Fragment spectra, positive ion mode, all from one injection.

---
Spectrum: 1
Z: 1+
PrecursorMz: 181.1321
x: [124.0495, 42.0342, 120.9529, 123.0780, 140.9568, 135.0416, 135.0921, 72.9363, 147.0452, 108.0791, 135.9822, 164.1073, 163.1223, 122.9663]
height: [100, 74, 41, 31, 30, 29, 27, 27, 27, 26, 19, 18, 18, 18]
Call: Ion formula probably C10H17N2O+. The call may need more than this one scan. Some main peaks are unassigned, so the spectrum may be mixed. It comes off at 5.7 min.

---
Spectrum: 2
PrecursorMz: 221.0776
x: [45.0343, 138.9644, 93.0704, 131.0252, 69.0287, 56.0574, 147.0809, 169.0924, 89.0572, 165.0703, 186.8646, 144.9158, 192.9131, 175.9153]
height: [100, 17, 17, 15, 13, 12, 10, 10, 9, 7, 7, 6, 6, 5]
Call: Low-mass fragments fit 93.0704 C7H9+, 45.0343 C2H5O+. It comes off at 5.8 min.

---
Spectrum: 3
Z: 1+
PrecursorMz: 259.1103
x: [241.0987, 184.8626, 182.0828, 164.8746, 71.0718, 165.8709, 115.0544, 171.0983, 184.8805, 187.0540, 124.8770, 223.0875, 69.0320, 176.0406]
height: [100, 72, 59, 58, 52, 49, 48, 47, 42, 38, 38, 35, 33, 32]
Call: Precursor loses H2O to 241.0987, 2 H2O to 223.0875. Low-mass fragments fit 115.0544 C9H7+. It comes off at 5.8 min.

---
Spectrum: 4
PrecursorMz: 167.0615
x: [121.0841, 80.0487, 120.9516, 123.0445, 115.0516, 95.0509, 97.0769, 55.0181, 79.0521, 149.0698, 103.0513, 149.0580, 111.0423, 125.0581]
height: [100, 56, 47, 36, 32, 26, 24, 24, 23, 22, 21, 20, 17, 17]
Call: No annotation. It comes off at 5.8 min.

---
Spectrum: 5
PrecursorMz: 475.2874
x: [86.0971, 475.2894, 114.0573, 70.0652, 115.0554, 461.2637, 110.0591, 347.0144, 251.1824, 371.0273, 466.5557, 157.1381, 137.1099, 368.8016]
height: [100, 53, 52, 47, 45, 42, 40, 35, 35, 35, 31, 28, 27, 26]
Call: Low-mass fragments fit 86.0971 C5H12N+, 70.0652 C4H8N+. Commonly read as 86.0971 (leucine or isoleucine immonium), 70.0652 (proline immonium), though other structures fit. It comes off at 5.8 min.

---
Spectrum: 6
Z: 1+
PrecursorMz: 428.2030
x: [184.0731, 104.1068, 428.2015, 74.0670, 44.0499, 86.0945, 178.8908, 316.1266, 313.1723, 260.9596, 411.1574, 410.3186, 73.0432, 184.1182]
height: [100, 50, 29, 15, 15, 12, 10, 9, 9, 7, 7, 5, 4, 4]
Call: A weak lead: LPC 9:1;O2, C17H34NO9P, [M+H]+. Confidence 0.57. It comes off at 5.8 min.
Annotated peaks: 428.2015 = precursor | 184.0731 = C5H15NO4P+ | 104.1068 = C5H14NO+ | 44.0499 = C2H6N+

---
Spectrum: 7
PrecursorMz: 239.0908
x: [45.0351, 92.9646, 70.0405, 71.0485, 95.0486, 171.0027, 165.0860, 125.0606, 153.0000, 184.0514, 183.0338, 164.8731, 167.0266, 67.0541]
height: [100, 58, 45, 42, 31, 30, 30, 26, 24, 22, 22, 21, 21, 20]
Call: Low-mass fragments fit 125.0606 C7H9O2+, 67.0541 C5H7+. It comes off at 5.9 min.

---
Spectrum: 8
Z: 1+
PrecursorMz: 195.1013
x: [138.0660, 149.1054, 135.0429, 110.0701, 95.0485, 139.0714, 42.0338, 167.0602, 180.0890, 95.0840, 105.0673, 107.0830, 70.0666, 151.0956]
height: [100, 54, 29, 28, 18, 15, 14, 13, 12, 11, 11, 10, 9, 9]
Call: Ion formula probably C11H15O3+. Some main peaks are unassigned, so the spectrum may be mixed. It comes off at 5.9 min.

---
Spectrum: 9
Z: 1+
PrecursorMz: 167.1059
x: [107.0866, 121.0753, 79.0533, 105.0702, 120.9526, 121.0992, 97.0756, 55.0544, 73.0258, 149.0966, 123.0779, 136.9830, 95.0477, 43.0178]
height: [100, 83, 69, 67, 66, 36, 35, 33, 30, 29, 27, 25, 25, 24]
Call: Precursor loses CH2O2 to 121.0992. Low-mass fragments fit 149.0966 C10H13O+, 107.0866 C8H11+, 105.0702 C8H9+, 97.0756 C5H9N2+, 55.0544 C4H7+, 43.0178 C2H3O+. It comes off at 5.9 min.

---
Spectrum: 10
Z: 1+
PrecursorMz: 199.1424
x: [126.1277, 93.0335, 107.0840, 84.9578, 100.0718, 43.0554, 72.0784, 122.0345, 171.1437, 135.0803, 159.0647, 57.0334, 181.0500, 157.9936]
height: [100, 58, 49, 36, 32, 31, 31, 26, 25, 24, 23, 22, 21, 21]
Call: Low-mass fragments fit 126.1277 C8H16N+, 57.0334 C3H5O+, 43.0554 C3H7+. It comes off at 5.9 min.

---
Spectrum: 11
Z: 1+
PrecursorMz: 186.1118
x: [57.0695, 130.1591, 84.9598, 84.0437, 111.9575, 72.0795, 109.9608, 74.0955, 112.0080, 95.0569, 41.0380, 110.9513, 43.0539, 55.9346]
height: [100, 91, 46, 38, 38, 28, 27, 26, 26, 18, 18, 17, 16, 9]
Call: Ion formula probably C9H16NO3+. It comes off at 5.9 min.

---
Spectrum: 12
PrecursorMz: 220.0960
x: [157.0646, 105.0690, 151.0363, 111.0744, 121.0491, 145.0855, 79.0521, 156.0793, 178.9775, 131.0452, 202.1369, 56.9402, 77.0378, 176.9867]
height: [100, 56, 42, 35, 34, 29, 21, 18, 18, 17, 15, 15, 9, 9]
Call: Ion formula probably C12H14NO3+. It comes off at 6.0 min.

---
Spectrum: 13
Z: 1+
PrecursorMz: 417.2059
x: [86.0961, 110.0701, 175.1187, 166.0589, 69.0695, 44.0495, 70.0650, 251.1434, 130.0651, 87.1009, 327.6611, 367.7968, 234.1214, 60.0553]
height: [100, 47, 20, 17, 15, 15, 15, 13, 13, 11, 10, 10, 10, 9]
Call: Low-mass fragments fit 130.0651 C9H8N+, 86.0961 C5H12N+, 70.0650 C4H8N+, 69.0695 C5H9+, 44.0495 C2H6N+. Commonly read as 86.0961 (leucine or isoleucine immonium), though other structures fit. It comes off at 6.0 min.

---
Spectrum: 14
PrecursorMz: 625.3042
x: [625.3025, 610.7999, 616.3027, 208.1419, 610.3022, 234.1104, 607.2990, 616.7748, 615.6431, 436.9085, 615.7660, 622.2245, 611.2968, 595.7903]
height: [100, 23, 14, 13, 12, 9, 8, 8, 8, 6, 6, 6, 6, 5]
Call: Unassigned. It comes off at 6.0 min.

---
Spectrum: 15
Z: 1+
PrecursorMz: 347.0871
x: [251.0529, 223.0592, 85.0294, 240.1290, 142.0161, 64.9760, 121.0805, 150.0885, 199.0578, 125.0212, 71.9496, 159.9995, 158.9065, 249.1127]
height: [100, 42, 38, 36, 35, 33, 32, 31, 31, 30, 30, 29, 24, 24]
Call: Low-mass fragments fit 85.0294 C4H5O2+. It comes off at 6.1 min.

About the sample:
Sample origin: Homo sapiens
MS platform: 6545 Q-TOF LC/MS
Dose: 5 uL injection
Method: reversed-phase LC
Dataset: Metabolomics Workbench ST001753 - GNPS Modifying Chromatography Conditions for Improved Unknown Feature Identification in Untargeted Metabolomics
